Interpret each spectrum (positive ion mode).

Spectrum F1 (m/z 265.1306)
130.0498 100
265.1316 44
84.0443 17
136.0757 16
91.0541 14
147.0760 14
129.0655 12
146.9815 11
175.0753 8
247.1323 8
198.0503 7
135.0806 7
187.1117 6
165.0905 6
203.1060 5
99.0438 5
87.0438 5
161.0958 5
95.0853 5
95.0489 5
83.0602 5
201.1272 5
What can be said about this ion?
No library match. No formula scored well. Small ions: 147.0760 C5H11N2O3+, 136.0757 C8H10NO+, 135.0806 C9H11O+, 130.0498 C5H8NO3+, 129.0655 C5H9N2O2+, 99.0438 C5H7O2+, 91.0541 C7H7+, 87.0438 C4H7O2+, 84.0443 C4H6NO+. tR 1.2 min.

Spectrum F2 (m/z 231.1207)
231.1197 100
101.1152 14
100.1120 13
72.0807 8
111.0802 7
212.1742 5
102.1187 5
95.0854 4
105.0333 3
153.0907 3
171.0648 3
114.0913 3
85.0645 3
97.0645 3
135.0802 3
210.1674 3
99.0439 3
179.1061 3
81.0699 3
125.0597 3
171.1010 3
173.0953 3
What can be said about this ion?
Tentative composition C9H20NaO5+. Another ion of the same compound would help confirm this. tR 1.2 min.

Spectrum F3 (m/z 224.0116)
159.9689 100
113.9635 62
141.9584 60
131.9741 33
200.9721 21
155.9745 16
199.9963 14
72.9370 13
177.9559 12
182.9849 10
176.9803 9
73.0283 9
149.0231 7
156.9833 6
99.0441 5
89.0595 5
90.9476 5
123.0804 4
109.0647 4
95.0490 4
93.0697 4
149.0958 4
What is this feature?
Probably not a sample metabolite as such: iron adduct ion, FeC7H10N3O2+. Estimated probability 0.86. tR 1.2 min.

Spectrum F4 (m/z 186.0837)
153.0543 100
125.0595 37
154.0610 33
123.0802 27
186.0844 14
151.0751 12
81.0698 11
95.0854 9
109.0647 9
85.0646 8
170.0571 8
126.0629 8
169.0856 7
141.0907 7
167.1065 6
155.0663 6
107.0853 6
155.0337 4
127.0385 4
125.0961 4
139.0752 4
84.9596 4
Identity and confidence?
Tentative composition C9H13O4+. The selected precursor is its M+1 isotope peak. Estimated probability 0.88. tR 1.2 min.

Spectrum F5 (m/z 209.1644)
209.1648 100 C12H21N2O+ precursor
100.1119 91 C6H14N+
139.0863 26 C7H11N2O+ (loss of C5H10)
83.0854 24 C6H11+
177.0543 15
59.0493 15 C3H7O+
103.0752 14
127.0864 13 C6H11N2O+ (loss of C6H10)
55.0181 12 C3H3O+
110.0599 12 C6H8NO+ (loss of C6H13N)
186.9647 11
55.0545 11 C4H7+
89.0596 10
149.0595 10
82.0650 9 C5H8N+
185.9877 9
191.0698 9
194.0570 8
178.0621 8
167.9765 6
151.0751 6
121.0646 6 C8H9O+ (loss of C4H12N2)
Annotation?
Tentative composition C12H21N2O+. Estimated probability 0.79. tR 1.3 min.

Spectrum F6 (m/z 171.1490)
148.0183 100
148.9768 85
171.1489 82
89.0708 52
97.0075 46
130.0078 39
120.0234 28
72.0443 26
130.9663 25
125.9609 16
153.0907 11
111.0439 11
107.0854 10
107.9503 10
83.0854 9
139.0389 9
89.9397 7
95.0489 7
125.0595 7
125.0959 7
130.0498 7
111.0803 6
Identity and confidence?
Composition C9H19N2O+; not identified further. A better scan would help confirm this. Some main peaks are unassigned, so the spectrum may be mixed. tR 1.3 min.

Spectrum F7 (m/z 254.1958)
211.0542 100
89.0595 98 C4H9O2+
151.0964 40 C6H15O4+
133.0858 39 C6H13O3+
202.0490 38
209.1372 36 C9H21O5+ (loss of C2H7N)
185.0806 36
87.0440 31 C4H7O2+
103.0751 21 C5H11O2+
59.0494 20 C3H7O+
183.0650 17
95.0852 17 C7H11+
81.0696 17 C6H9+
153.0546 12
69.0699 12 C5H9+
109.0649 12 C7H9O+
83.0854 12 C6H11+
146.9964 12
219.1014 11
99.0440 11 C5H7O2+
73.0283 11 C3H5O2+
111.0804 11 C7H11O+
Annotation?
Likely formula C11H24O5 ([M+NH4]+, ion C11H28NO5+). A better scan would help confirm this. Estimated probability 0.72. tR 1.3 min.

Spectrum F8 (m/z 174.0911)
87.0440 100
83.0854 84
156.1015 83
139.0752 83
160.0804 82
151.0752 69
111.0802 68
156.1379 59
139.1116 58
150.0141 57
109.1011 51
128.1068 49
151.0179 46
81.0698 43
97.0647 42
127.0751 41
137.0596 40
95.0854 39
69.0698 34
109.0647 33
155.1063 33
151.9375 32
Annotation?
Tentative composition C11H12NO+. Some main peaks are unassigned, so the spectrum may be mixed. tR 1.3 min.

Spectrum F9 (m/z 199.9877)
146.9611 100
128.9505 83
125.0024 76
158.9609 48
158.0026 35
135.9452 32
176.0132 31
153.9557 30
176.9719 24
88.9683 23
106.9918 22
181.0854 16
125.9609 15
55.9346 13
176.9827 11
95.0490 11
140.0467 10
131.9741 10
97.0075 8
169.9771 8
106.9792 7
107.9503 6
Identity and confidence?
Probably not a sample metabolite as such: iron adduct ion, FeC5H8N2O3+. Estimated probability 0.95. tR 1.3 min.

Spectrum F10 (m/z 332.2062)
149.0595 100 C9H9O2+
167.0701 45 C9H11O3+
137.0596 38 C8H9O2+
105.0334 9 C7H5O+
150.0634 6
87.0439 5 C4H7O2+
288.0976 4
308.8997 3
332.2102 3 C16H30NO6+ precursor
Annotation?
Likely formula C16H26O6 ([M+NH4]+, ion C16H30NO6+). A better scan would help confirm this. Estimated probability 0.72. tR 1.3 min.

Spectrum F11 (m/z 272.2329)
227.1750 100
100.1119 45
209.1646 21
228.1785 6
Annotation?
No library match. Tentative formulas, best first: C14H30N3O2+, score 0.81. Top candidate: [M+H]+ of C14H29N3O2. If C14H30N3O2+: fragments: 227.1750 C12H23N2O2+, 209.1646 C12H21N2O+, 100.1119 C6H14N+. Mass differences fit C2H7N to 227.1750. tR 1.3 min.

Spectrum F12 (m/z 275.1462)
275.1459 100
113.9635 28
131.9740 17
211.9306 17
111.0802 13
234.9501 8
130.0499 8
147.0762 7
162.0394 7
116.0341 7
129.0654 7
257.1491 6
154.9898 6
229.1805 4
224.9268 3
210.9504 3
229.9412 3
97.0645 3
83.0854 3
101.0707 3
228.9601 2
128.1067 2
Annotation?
Composition C11H24NaO6+; not identified further. Another ion of the same compound would help confirm this. tR 1.4 min.

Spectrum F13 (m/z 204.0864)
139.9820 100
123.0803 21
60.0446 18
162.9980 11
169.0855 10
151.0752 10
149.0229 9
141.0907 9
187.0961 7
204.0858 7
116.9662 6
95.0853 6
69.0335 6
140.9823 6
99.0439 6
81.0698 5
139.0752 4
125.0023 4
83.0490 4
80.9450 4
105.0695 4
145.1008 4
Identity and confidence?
Composition C8H14NO5+; not identified further. A better scan would help confirm this. Some main peaks are unassigned, so the spectrum may be mixed. tR 1.4 min.

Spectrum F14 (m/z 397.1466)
397.1458 100 C17H26NaO9+ precursor
234.0860 24 C11H15NaO4+•
235.0936 22 C11H16NaO4+
167.0702 16 C9H11O3+
185.0420 9 C6H10NaO5+
140.0679 9
219.0615 2 C10H12NaO4+
179.8300 2
322.9314 1
248.7520 1
Identity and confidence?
Tentatively Dihydrosyringin, COc1cc(CCCO)cc(OC)c1OC1OC(CO)C(O)C(O)C1O or a related isomer (C17H26O9, [M+Na]+). Estimated probability 0.50. tR 1.4 min.
Structure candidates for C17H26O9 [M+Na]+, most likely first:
  Dihydrosyringin, COc1cc(CCCO)cc(OC)c1OC1OC(CO)C(O)C(O)C1O (0.41)
  other (0.59)

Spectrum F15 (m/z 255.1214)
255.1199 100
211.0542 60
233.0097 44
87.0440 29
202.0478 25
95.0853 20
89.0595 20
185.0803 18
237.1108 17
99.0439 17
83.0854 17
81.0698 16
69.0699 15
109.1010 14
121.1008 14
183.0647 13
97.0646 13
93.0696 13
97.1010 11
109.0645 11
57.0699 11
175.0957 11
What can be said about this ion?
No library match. No formula scored well. Mass differences fit H2O to 237.1108, C6H10O4 to 109.0645, C6H10O5 to 93.0696. Small ions: 121.1008 C9H13+, 109.1010 C8H13+, 109.0645 C7H9O+, 99.0439 C5H7O2+, 97.1010 C7H13+, 97.0646 C6H9O+, 95.0853 C7H11+, 93.0696 C7H9+, 89.0595 C4H9O2+, 87.0440 C4H7O2+, 83.0854 C6H11+, 81.0698 C6H9+, 69.0699 C5H9+, 57.0699 C4H9+. tR 1.4 min.

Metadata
Source given for the study: built environment
MS platform: Q Exactive
Preparation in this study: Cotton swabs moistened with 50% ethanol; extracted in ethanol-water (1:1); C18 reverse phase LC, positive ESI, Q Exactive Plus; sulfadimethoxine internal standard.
Run details: method: C18 positive ESI Q Exactive Plus; extract: 50% ethanol; material: cloth surface swab; surface location: elevatorFloor; setting: research building
Data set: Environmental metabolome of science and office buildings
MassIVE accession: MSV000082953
